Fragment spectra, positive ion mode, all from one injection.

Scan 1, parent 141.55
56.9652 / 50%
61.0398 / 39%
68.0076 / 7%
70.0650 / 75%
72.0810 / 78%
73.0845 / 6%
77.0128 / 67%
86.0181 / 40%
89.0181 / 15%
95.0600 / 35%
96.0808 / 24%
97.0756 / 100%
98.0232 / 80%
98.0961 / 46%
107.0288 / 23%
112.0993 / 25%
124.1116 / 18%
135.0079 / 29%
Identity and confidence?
Unassigned. tR 608 s.

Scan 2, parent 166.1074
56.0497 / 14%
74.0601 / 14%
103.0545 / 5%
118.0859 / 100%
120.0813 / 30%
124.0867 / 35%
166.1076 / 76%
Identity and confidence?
By mass alone: 124.0867 C6H10N3+, 118.0859 C5H12NO2+, 74.0601 C3H8NO+. tR 602 s.

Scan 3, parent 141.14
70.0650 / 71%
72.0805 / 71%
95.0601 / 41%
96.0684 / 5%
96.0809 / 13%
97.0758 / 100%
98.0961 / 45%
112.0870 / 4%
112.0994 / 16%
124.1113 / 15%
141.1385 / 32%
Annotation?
By mass alone: 98.0961 C6H12N+, 97.0758 C5H9N2+, 96.0809 C6H10N+, 72.0805 C4H10N+, 70.0650 C4H8N+. tR 600 s.

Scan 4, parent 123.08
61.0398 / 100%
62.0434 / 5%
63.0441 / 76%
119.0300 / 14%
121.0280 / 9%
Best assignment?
No confident match or formula. tR 607 s.

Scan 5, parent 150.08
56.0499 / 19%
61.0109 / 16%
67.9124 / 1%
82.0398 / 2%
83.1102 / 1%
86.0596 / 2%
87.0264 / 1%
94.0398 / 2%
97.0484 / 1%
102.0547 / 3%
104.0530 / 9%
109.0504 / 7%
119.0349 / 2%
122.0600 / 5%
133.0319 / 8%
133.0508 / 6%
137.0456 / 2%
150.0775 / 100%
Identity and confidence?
By mass alone: 122.0600 C7H8NO+, 56.0499 C3H6N+. tR 602 s.

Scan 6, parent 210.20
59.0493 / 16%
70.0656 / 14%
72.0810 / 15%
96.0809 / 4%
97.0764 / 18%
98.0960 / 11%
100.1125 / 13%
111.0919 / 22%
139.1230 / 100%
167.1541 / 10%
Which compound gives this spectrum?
Not annotated. tR 600 s.

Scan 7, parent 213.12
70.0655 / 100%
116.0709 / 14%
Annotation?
By mass alone: 116.0709 C5H10NO2+, 70.0655 C4H8N+. tR 607 s.

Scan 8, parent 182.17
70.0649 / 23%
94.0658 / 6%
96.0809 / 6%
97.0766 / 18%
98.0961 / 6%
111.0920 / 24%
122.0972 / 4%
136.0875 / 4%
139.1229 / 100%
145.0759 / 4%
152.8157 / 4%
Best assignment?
Not annotated. tR 597 s.

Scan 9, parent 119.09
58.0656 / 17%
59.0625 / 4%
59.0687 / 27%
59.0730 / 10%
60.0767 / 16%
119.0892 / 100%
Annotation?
Unknown. tR 599 s.

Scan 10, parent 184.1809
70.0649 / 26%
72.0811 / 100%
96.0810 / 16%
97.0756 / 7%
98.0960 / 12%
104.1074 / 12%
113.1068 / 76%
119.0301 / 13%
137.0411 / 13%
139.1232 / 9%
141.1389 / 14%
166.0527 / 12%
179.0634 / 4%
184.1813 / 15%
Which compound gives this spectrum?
By mass alone: 141.1389 C8H17N2+, 139.1232 C8H15N2+, 113.1068 C6H13N2+, 98.0960 C6H12N+, 97.0756 C5H9N2+, 96.0810 C6H10N+, 72.0811 C4H10N+, 70.0649 C4H8N+. tR 603 s.

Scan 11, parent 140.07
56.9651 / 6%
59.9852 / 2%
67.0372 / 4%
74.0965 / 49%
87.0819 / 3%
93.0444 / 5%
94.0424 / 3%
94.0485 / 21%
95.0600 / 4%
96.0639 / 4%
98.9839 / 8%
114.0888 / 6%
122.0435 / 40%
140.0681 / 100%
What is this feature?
By mass alone: 95.0600 C5H7N2+, 93.0444 C5H5N2+, 74.0965 C4H12N+. tR 596 s.

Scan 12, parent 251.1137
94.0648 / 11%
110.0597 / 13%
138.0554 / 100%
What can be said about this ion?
By mass alone: 138.0554 C7H8NO2+, 110.0597 C6H8NO+, 94.0648 C6H8N+. tR 608 s.

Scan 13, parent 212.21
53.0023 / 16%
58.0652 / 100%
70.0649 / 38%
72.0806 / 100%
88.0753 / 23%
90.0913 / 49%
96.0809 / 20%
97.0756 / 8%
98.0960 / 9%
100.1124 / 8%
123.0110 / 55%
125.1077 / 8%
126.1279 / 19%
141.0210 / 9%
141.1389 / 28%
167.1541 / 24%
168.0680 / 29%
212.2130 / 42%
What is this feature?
By mass alone: 167.1541 C10H19N2+, 98.0960 C6H12N+, 97.0756 C5H9N2+, 72.0806 C4H10N+, 70.0649 C4H8N+. tR 601 s.

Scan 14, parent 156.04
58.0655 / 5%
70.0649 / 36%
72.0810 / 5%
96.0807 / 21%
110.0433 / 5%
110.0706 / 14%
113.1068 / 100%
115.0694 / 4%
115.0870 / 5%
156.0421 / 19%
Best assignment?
Not annotated. tR 604 s.

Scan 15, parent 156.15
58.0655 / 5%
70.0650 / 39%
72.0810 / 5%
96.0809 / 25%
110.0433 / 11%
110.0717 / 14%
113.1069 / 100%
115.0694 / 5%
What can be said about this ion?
By mass alone: 113.1069 C6H13N2+, 96.0809 C6H10N+, 70.0650 C4H8N+. tR 601 s.

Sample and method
Source: Homo sapiens
MS platform: Q Exactive
Method: pHILIC, Q Exactive, positive mode MS/MS
Clinical group: resistant hypertension patients
Material: urine
Extract: chloroform/methanol/water (1:3:1)
Smoking: ExSmoker
Dataset: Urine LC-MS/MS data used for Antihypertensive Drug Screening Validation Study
